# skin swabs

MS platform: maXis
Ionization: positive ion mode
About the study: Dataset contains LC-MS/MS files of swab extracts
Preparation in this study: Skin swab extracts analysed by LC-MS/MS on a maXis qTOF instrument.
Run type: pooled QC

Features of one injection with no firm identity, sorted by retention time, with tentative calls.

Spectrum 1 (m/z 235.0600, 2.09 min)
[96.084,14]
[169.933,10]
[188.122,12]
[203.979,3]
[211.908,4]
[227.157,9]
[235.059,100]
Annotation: Best ion formula, uncertain: C10H12NaO5+. This ion alone may not settle the call.

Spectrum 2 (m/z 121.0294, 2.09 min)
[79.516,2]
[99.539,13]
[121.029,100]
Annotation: Composition C7H5O2+; not identified further. This scan alone may not settle the call.

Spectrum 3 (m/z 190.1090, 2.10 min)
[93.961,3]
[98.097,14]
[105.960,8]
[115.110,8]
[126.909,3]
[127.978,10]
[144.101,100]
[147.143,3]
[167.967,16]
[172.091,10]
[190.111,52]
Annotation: By mass alone: 98.097 C6H12N+. Tentative formulas, best first: C8H16NO4+ (score 0.46, explains 47%). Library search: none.

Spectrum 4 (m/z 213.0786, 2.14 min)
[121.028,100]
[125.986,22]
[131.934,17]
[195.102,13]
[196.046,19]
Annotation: Tentative formulas, best first: C10H14ClN2O+ (score 0.55, explains 55%). If right, neutral C10H13ClN2O, [M+H]+. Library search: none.

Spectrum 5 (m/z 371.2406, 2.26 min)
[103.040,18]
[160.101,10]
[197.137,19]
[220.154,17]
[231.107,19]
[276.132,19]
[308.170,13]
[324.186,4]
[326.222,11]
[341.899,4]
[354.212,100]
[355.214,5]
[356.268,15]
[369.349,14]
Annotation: Losses from the precursor: NH3 to 354.212, CH3NO to 326.222. Tentative formulas, best first: C19H32N4NaO2+ (score 0.14, explains 63%). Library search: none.

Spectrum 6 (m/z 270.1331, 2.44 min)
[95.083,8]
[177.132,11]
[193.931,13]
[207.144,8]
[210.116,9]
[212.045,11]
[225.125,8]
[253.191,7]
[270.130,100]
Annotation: Composition C11H21NNaO5+; not identified further. This ion alone may not settle the call.

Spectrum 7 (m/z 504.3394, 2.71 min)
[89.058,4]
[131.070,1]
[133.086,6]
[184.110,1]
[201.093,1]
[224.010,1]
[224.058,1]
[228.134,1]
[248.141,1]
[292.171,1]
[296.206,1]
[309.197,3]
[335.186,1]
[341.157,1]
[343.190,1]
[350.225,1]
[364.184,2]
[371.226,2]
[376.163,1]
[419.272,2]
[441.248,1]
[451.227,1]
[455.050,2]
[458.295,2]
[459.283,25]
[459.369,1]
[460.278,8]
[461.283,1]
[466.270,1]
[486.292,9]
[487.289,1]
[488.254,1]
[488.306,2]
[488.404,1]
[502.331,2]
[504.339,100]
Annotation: Best ion formula, uncertain: C22H50NO11+. This spectrum alone may not be enough to confirm it.
Assigned peaks: 89.058 C4H9O2+ | 131.070 C6H11O3+ | 133.086 C6H13O3+ | 248.141 C18H18N+ | 296.206 C13H30NO6+ | 371.226 C16H35O9+ | 458.295 C20H44NO10+ | 459.283 C20H43O11+ | 460.278 C19H42NO11+ | 488.306 C21H46NO11+ | 504.339 C22H50NO11+ precursor

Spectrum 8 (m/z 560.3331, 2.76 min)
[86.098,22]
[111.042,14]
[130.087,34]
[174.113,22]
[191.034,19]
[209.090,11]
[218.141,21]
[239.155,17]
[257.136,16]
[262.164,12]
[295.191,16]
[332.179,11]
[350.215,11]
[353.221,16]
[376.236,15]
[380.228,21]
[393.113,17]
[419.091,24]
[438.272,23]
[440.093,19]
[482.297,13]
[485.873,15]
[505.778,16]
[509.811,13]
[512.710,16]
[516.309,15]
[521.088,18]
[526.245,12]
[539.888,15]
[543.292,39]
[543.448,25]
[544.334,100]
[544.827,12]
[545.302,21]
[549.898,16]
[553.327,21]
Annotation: By mass alone: 86.098 C5H12N+. Tentative formulas, best first: C28H51NO8P+ (score 0.11, explains 63%). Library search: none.

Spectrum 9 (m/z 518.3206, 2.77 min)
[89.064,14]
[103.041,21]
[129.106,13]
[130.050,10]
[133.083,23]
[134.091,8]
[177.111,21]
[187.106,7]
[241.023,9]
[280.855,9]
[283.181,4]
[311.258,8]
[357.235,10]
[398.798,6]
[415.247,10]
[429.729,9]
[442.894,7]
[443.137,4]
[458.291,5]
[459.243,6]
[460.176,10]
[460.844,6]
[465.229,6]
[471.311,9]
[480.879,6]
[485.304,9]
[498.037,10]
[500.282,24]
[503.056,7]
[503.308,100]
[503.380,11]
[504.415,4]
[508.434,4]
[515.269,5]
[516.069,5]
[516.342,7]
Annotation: Best ion formula, uncertain: C22H48NO12+. This spectrum alone may not be enough to confirm it.

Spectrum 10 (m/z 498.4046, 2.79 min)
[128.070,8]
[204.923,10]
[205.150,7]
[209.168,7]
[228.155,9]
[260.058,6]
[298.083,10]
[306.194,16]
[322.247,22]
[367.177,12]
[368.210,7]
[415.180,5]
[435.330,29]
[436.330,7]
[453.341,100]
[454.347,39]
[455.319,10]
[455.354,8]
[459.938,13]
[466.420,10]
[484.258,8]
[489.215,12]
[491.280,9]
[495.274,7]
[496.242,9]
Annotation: Best ion formula, uncertain: C31H52N3O2+. Much of the strong signal is not assigned to this ion.

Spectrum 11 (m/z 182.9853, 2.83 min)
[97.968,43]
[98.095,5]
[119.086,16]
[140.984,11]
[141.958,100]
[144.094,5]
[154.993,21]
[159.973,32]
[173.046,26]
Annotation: Reads as iron adduct ion (FeC5H7N2O2+).

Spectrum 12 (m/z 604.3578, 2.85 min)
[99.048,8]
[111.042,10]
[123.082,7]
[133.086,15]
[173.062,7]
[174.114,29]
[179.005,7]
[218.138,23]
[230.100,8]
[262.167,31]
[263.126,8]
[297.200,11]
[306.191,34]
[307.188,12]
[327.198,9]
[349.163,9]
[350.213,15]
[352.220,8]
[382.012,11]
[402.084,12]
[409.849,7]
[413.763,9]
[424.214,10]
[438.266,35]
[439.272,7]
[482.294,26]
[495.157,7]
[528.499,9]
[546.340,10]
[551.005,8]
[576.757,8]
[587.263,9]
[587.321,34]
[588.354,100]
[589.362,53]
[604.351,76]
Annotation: Best ion formula, uncertain: C26H54NO14+. This scan alone may not settle the call.
Assigned peaks: 123.082 C8H11O+ | 133.086 C6H13O3+ | 174.114 C8H16NO3+ | 218.138 C10H20NO4+ | 230.100 C10H16NO5+ | 262.167 C12H24NO5+ | 263.126 C15H19O4+ | 306.191 C14H28NO6+ | 307.188 C18H27O4+ | 438.266 C20H40NO9+ | 482.294 C22H44NO10+ | 587.321 C26H51O14+ | 604.351 C26H54NO14+ precursor

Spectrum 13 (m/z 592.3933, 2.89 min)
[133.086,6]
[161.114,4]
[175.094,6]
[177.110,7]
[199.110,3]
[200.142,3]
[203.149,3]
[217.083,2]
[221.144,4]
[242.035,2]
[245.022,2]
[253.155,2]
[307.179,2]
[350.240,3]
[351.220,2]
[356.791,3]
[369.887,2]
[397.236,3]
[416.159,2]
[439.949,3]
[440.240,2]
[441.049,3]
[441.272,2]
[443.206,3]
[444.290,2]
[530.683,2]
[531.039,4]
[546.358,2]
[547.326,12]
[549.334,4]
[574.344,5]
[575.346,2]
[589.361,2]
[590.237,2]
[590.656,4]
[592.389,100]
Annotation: Best ion formula, uncertain: C26H58NO13+. This scan alone may not settle the call.

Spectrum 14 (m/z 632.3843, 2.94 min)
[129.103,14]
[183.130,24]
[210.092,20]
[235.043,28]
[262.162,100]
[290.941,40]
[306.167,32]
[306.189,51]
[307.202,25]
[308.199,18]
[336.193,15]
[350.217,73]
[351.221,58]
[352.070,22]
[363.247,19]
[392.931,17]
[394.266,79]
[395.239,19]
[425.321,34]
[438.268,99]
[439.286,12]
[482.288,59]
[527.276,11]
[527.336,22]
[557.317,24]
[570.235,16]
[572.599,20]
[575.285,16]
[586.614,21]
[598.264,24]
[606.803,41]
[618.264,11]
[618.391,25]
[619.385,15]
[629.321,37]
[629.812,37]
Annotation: Best ion formula, uncertain: C28H58NO14+. This ion alone may not settle the call.
Assigned peaks: 210.092 C14H12NO+ | 235.043 C8H11O8+ | 262.162 C12H24NO5+ | 306.189 C14H28NO6+ | 308.199 C21H26NO+ | 336.193 C22H26NO2+ | 350.217 C16H32NO7+ | 352.070 C8H18NO14+ | 425.321 C25H45O5+ | 438.268 C20H40NO9+ | 439.286 C21H43O9+ | 527.336 C25H51O11+ | 557.317 C25H49O13+

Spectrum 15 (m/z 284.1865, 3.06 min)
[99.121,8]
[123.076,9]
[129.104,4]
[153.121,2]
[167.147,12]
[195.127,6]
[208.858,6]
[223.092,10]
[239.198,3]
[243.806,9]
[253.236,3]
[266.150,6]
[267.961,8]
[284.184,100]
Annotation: Best ion formula, uncertain: C13H27NNaO4+. This ion alone may not settle the call.
